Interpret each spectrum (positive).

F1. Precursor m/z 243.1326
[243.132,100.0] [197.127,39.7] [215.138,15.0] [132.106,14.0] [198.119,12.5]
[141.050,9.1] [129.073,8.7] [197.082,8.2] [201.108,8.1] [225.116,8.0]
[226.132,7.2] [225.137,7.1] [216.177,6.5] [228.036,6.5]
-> Ion formula C11H19N2O4+; adduct and structure open. A better scan would help confirm this. Elutes at 144 s.

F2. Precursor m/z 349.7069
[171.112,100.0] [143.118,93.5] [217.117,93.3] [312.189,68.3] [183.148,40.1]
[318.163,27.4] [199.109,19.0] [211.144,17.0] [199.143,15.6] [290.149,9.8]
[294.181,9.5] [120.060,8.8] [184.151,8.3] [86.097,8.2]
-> Small ions: 86.097 C5H12N+. Elutes at 146 s.

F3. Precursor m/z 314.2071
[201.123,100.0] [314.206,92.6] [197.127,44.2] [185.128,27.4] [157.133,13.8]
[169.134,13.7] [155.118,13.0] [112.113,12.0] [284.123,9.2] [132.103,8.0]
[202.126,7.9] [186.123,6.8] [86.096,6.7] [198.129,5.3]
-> Ion formula C15H28N3O4+; adduct and structure open. Class: Carboxylic acids and derivatives. A better scan would help confirm this. Elutes at 147 s.
Fragment ions: 314.206: C15H28N3O4+ (precursor); 201.123: C9H17N2O3+; 197.127: C10H17N2O2+; 186.123: C8H16N3O2+; 185.128: C9H17N2O2+; 169.134: C9H17N2O+; 157.133: C8H17N2O+; 155.118: C8H15N2O+; 132.103: C6H14NO2+; 112.113: C7H14N+; 86.096: C5H12N+

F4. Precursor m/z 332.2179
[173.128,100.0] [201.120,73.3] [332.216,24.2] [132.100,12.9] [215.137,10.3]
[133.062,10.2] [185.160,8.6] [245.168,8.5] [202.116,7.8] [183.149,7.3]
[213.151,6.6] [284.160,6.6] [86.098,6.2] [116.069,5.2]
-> Small ions: 116.069 C5H10NO2+, 86.098 C5H12N+. Elutes at 148 s.

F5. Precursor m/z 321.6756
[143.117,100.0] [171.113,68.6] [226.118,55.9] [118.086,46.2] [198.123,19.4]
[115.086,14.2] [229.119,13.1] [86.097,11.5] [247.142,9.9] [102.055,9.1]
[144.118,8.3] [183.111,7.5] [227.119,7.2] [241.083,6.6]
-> Small ions: 118.086 C5H12NO2+, 115.086 C5H11N2O+, 102.055 C4H8NO2+, 86.097 C5H12N+. Elutes at 149 s.

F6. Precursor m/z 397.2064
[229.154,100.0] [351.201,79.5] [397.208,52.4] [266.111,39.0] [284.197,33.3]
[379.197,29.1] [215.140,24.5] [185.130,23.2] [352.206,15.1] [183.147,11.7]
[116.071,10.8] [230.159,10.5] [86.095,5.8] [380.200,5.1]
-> Likely formula C18H28N4O6 ([M+H]+, ion C18H29N4O6+). Elutes at 151 s.
Fragment ions: 397.208: C18H29N4O6+ (precursor); 379.197: C18H27N4O5+; 351.201: C17H27N4O4+; 284.197: C14H26N3O3+; 266.111: C12H16N3O4+; 229.154: C11H21N2O3+; 185.130: C9H17N2O2+; 116.071: C5H10NO2+; 86.095: C5H12N+
Possible structures for C18H28N4O6 [M+H]+ (probability): CCC(C)C(NC(=O)C1CCCN1C(=O)CNC(=O)C1CCC(=O)N1)C(=O)O (in silico) (0.06); CC(C)CC(NC(=O)C1CCCN1C(=O)CNC(=O)C1CCC(=O)N1)C(=O)O (in silico) (0.04); other (0.90)

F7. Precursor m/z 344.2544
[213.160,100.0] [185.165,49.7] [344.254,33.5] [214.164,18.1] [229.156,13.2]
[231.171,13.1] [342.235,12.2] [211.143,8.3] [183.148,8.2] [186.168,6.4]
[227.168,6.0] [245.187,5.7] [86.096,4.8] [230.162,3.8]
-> Tentatively Ile-Val-Leu, CCC(C)C(N)C(=O)NC(C(=O)NC(CC(C)C)C(=O)O)C(C)C or a related isomer (C17H33N3O4, [M+H]+). Class: Polypeptides. Elutes at 159 s.
Fragment ions: 344.254: C17H34N3O4+ (precursor); 245.187: C12H25N2O3+; 231.171: C11H23N2O3+; 213.160: C11H21N2O2+; 211.143: C11H19N2O2+; 185.165: C10H21N2O+; 183.148: C10H19N2O+; 86.096: C5H12N+

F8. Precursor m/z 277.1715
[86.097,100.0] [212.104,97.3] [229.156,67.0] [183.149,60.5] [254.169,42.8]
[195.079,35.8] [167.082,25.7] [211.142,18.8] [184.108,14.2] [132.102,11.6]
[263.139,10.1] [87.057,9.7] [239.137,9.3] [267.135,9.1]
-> Small ions: 87.057 C3H7N2O+, 86.097 C5H12N+. Possible markers: 86.097 (leucine or isoleucine immonium). Elutes at 160 s.

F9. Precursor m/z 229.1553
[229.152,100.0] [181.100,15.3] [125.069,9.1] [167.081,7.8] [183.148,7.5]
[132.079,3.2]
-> Likely formula C11H20N2O3 ([M+H]+, ion C11H21N2O3+). Class: Carboxylic acids and derivatives. A better scan would help confirm this. Elutes at 161 s.
Fragment ions: 229.152: C11H21N2O3+ (precursor); 183.148: C10H19N2O+; 167.081: C8H11N2O2+; 125.069: C6H9N2O+

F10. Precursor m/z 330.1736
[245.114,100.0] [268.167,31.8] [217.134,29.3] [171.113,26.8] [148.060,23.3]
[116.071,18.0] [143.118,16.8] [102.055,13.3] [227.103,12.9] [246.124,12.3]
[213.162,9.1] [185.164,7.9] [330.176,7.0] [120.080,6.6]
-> Small ions: 116.071 C5H10NO2+, 102.055 C4H8NO2+. Elutes at 163 s.

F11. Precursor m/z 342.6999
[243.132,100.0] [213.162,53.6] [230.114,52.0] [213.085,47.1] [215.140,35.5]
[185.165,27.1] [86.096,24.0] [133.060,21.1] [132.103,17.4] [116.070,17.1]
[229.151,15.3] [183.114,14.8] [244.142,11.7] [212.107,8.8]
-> Small ions: 116.070 C5H10NO2+, 86.096 C5H12N+. Possible markers: 86.096 (leucine or isoleucine immonium). Elutes at 166 s.

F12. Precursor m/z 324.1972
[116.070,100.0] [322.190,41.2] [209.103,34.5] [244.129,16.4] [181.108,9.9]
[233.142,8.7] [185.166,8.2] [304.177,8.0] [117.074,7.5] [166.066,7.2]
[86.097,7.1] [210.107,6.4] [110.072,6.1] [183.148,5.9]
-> Small ions: 116.070 C5H10NO2+, 86.097 C5H12N+. Elutes at 166 s.

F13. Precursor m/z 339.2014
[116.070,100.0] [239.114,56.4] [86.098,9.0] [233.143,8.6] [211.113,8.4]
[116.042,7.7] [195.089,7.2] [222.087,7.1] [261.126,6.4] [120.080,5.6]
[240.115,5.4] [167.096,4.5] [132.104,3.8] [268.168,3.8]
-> Tentative composition C16H27N4O4+. Elutes at 166 s.
Fragment ions: 261.126: C14H17N2O3+; 239.114: C10H15N4O3+; 222.087: C10H12N3O3+; 120.080: C8H10N+; 116.070: C5H10NO2+; 86.098: C5H12N+

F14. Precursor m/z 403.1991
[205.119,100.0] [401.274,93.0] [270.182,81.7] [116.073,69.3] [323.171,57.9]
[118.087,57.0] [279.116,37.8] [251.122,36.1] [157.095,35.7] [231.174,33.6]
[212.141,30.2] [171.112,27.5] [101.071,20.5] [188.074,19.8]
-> Small ions: 118.087 C5H12NO2+, 101.071 C4H9N2O+. Elutes at 166 s.

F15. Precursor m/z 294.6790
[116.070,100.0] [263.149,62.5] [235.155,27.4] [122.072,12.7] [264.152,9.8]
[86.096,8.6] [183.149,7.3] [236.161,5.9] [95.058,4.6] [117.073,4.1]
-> Small ions: 86.096 C5H12N+. Elutes at 167 s.

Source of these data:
Organism: Staphylococcus capitis
Instrument: maXis
This injection: extract: methanol; setting: healthy human skin isolate; medium: Tryptic Soy Broth; material: bacterial culture supernatant extract
Dataset: Staphylococcus healthy skin isolates
